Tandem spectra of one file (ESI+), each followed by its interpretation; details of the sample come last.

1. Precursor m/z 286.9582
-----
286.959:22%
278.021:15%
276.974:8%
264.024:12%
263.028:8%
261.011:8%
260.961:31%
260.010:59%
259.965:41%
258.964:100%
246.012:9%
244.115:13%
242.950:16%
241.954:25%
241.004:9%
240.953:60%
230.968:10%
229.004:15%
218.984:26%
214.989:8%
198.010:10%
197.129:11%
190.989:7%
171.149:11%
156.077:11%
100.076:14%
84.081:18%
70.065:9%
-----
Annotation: Reads as inorganic or metal-containing ion. Elutes at 0.2 min.

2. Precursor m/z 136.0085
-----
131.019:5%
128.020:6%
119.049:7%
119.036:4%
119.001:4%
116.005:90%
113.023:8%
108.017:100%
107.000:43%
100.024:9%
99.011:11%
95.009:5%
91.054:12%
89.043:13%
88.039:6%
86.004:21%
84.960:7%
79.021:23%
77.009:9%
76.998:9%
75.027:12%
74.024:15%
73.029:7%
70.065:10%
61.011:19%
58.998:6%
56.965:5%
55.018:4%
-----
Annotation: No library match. Formula: undetermined. By mass alone: 74.024 C2H4NO2+, 73.029 C3H5O2+. Elutes at 0.2 min.

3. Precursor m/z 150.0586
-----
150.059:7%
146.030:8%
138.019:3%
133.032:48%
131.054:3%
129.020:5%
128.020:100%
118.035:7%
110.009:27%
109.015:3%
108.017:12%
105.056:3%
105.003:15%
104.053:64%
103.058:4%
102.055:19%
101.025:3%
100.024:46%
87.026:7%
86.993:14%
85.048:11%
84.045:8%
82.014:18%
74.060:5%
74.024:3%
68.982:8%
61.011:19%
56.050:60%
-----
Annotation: C5H11NO2S, seen as [M+H]+; assigned to Methionine, CSCCC(N)C(=O)O. Some main peaks are unassigned, so the spectrum may be mixed. Elutes at 0.3 min.

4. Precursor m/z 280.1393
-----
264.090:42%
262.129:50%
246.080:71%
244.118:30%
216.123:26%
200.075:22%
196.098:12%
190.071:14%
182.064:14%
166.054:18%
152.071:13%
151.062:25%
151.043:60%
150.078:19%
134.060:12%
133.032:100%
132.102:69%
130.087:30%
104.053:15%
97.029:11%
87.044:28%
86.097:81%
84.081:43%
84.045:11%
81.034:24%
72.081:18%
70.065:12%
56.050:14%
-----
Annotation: Best ion formula, uncertain: C11H22NO7+. Elutes at 0.3 min.
Fragment ions: 262.129 C11H20NO6+; 244.118 C11H18NO5+; 216.123 C10H18NO4+; 196.098 C10H14NO3+; 190.071 C7H12NO5+; 152.071 C8H10NO2+; 134.060 C8H8NO+; 132.102 C6H14NO2+; 130.087 C6H12NO2+; 97.029 C5H5O2+; 87.044 C4H7O2+; 86.097 C5H12N+; 84.081 C5H10N+; 84.045 C4H6NO+; 81.034 C5H5O+; 72.081 C4H10N+; 70.065 C4H8N+; 56.050 C3H6N+
Chance of each structure for C11H21NO7 [M+H]+: CC(C)C(NC(C=O)C(O)C(O)C(O)CO)C(=O)O, p=23%; CC(C)C(NCC(=O)C(O)C(O)C(O)CO)C(=O)O, p=7%; N-(1-Deoxy-1-fructosyl)valine, CC(C)C(NCC1(O)OC(CO)C(O)C1O)C(=O)O, p=5%; none of these, p=65%

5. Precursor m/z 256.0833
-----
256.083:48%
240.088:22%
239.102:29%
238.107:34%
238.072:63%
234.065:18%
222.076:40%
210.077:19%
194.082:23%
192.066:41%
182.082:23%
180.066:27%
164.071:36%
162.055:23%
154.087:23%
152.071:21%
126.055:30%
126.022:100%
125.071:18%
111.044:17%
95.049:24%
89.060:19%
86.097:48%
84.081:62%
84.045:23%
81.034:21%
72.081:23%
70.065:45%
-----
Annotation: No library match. Formula: undetermined. Neutral losses: C2H2O3 to 182.082. By mass alone: 154.087 C8H12NO2+, 152.071 C8H10NO2+, 126.055 C6H8NO2+, 125.071 C6H9N2O+, 111.044 C6H7O2+, 95.049 C6H7O+, 89.060 C4H9O2+, 86.097 C5H12N+, 84.081 C5H10N+, 84.045 C4H6NO+, 81.034 C5H5O+, 72.081 C4H10N+, 70.065 C4H8N+. Elutes at 0.4 min.

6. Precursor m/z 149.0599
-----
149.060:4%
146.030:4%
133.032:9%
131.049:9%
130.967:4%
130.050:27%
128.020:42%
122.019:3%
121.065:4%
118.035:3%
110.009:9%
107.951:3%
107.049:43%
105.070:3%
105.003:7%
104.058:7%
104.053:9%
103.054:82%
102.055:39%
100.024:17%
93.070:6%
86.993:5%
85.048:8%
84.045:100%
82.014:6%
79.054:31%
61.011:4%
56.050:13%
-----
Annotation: Likely formula C9H8O2 ([M+H]+, ion C9H9O2+). Some main peaks are unassigned, so the spectrum may be mixed. Elutes at 0.5 min.

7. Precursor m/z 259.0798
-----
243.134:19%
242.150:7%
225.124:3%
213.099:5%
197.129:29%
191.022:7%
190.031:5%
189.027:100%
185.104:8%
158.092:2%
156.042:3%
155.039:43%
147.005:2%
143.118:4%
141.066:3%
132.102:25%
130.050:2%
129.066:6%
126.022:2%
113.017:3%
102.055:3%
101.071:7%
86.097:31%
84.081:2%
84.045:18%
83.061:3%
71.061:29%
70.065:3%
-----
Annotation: Tentatively N=C(N)CCSCc1csc(N=C(N)N)n1 (C8H14N6S2, [M+H]+). Likely class: Azoles. A better scan would help confirm this. Elutes at 0.7 min.
Fragment ions: 189.027 C5H9N4S2+; 155.039 C5H7N4S+; 86.097 C5H12N+; 71.061 C3H7N2+
Chance of each structure for C8H14N6S2 [M+H]+: N=C(N)CCSCc1csc(N=C(N)N)n1, p=65%; none of these, p=35%

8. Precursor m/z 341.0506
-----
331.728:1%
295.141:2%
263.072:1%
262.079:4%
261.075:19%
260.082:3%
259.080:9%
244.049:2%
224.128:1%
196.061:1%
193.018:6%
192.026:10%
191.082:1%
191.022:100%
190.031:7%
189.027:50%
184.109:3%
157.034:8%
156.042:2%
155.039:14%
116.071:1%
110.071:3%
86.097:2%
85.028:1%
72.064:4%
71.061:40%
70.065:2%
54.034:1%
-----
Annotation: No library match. Formula candidates: C15H12ClF2N2O3+, score 0.35. By mass alone: 71.061 C3H7N2+. Elutes at 0.7 min.

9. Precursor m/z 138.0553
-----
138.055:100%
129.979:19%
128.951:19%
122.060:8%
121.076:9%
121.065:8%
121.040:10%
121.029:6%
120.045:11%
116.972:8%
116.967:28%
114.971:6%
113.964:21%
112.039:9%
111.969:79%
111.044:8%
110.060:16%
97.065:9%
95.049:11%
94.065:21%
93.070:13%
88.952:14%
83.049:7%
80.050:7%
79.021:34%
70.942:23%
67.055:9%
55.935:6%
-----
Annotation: Best ion formula, uncertain: C7H8NO2+. Some main peaks are unassigned, so the spectrum may be mixed. Elutes at 0.7 min.

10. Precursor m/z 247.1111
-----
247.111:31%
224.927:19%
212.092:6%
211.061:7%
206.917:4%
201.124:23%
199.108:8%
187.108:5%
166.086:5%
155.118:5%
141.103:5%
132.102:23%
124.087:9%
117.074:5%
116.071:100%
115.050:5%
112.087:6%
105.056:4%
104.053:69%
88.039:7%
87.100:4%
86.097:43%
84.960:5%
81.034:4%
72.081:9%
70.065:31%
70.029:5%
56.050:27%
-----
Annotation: Tentatively Methionylproline, CSCCC(N)C(=O)N1CCCC1C(=O)O or a related isomer (C10H18N2O3S, [M+H]+). Likely class: Carboxylic acids and derivatives. Elutes at 0.8 min.
Fragment ions: 247.111 precursor; 201.124 C9H17N2O3+; 199.108 C9H15N2O3+; 187.108 C8H15N2O3+; 166.086 C9H12NO2+; 155.118 C8H15N2O+; 141.103 C7H13N2O+; 132.102 C6H14NO2+; 116.071 C5H10NO2+; 115.050 C4H7N2O2+; 104.053 C4H10NS+; 88.039 C3H6NO2+; 86.097 C5H12N+; 72.081 C4H10N+; 70.065 C4H8N+; 70.029 C3H4NO+; 56.050 C3H6N+
Chance of each structure for C10H18N2O3S [M+H]+: Methionylproline, CSCCC(N)C(=O)N1CCCC1C(=O)O, p=69%; none of these, p=31%

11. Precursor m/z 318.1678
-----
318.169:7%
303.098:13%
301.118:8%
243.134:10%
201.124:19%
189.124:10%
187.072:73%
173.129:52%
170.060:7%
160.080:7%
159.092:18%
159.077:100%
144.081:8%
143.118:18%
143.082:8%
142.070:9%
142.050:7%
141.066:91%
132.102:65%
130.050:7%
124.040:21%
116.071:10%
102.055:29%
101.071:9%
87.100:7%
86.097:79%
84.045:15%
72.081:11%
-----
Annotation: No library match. Formula: undetermined. By mass alone: 173.129 C8H17N2O2+, 159.092 C10H11N2+, 159.077 C6H11N2O3+, 143.118 C7H15N2O+, 143.082 C6H11N2O2+, 142.050 C6H8NO3+, 141.066 C6H9N2O2+, 132.102 C6H14NO2+, 130.050 C5H8NO3+, 124.040 C6H6NO2+, 116.071 C5H10NO2+, 102.055 C4H8NO2+, 101.071 C4H9N2O+, 86.097 C5H12N+, 84.045 C4H6NO+, 72.081 C4H10N+. Elutes at 0.8 min.

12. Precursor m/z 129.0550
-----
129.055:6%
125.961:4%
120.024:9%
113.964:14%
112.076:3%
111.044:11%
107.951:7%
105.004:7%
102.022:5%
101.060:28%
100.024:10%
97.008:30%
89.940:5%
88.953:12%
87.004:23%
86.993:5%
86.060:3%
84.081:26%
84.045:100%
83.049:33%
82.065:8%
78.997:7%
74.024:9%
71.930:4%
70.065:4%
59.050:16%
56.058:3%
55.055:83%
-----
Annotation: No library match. Formula: undetermined. Neutral losses: H2O to 111.044, CO to 101.060, CH2O2 to 83.049, C2H2O3 to 55.055. By mass alone: 111.044 C6H7O2+, 101.060 C5H9O2+, 84.045 C4H6NO+, 83.049 C5H7O+, 74.024 C2H4NO2+, 59.050 C3H7O+, 55.055 C4H7+. Elutes at 0.8 min.

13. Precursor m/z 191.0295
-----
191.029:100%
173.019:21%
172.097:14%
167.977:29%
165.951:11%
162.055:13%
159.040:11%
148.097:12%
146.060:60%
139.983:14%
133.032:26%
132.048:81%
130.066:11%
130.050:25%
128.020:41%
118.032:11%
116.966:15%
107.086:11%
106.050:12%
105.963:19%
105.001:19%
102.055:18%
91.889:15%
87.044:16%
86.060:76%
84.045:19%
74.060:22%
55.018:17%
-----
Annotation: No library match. Formula: undetermined. Neutral losses: H2O to 173.019. Elutes at 0.8 min.

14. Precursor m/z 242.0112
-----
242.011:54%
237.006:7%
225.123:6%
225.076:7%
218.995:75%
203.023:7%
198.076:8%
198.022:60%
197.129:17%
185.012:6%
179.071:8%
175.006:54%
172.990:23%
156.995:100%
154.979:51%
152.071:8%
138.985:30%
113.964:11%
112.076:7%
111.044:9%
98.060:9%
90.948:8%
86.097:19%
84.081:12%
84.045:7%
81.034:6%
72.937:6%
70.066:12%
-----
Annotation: Likely iron adduct ion: FeC8H12NO4+. Elutes at 0.9 min.

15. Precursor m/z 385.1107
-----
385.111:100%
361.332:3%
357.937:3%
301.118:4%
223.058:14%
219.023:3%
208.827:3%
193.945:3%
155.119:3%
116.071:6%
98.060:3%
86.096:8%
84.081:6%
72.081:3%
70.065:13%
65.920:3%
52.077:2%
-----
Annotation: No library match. Formula: undetermined. Neutral losses: C6H10O5 to 223.058. By mass alone: 116.071 C5H10NO2+, 98.060 C5H8NO+, 86.096 C5H12N+, 84.081 C5H10N+, 72.081 C4H10N+, 70.065 C4H8N+. Elutes at 0.9 min.
